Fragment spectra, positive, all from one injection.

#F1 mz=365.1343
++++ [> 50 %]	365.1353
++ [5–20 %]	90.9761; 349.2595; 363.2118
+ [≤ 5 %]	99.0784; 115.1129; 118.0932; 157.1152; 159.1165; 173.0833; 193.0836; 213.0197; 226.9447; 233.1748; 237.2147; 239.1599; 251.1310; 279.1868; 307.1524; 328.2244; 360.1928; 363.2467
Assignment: Best ion formula, uncertain: C20H22NaO5+. This ion alone may not settle the call. RT 167 s.

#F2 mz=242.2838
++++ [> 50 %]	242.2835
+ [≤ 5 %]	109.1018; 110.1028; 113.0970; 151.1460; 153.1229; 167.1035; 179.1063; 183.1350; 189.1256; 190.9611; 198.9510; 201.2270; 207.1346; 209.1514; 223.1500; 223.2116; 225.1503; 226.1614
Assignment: Best ion formula, uncertain: C16H36N+. RT 169 s.

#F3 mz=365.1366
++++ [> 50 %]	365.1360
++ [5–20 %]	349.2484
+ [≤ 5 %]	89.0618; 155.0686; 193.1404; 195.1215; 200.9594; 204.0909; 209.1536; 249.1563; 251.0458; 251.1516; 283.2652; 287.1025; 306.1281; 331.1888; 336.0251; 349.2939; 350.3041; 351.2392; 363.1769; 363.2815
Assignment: Best ion formula, uncertain: C20H22NaO5+. This ion alone may not settle the call. RT 184 s.

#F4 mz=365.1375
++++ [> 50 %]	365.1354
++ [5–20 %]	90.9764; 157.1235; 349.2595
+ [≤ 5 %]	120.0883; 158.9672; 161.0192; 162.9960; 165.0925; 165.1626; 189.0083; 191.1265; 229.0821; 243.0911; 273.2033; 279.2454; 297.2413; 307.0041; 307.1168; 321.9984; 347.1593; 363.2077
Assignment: Best ion formula, uncertain: C20H22NaO5+. This ion alone may not settle the call. RT 188 s.

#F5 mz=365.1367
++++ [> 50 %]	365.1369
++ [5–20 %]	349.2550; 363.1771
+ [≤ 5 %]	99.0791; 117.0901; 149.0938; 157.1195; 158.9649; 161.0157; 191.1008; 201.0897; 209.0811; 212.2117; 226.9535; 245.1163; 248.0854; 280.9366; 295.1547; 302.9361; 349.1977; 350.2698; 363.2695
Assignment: Best ion formula, uncertain: C20H22NaO5+. This ion alone may not settle the call. RT 189 s.

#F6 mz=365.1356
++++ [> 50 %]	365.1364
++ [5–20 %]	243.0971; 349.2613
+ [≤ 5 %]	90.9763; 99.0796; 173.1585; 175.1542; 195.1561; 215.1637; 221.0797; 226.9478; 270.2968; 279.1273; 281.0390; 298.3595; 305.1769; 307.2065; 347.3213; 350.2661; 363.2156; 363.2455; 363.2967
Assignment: Best ion formula, uncertain: C20H22NaO5+. RT 203 s.

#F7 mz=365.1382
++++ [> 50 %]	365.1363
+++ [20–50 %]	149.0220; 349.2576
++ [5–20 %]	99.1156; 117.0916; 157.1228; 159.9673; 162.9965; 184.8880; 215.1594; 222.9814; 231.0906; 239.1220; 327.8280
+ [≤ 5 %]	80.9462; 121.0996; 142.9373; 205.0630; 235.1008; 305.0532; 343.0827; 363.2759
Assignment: Best ion formula, uncertain: C22H21O5+. RT 211 s.

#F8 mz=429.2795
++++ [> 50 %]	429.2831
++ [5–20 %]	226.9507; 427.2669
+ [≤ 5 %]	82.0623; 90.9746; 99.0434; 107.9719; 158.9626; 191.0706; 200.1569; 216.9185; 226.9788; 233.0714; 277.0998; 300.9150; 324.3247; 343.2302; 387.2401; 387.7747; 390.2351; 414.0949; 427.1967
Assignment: Best ion formula, uncertain: C18H41N2O9+. This ion alone may not settle the call. RT 213 s.

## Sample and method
Instrument: maXis
Run type: blank
Study: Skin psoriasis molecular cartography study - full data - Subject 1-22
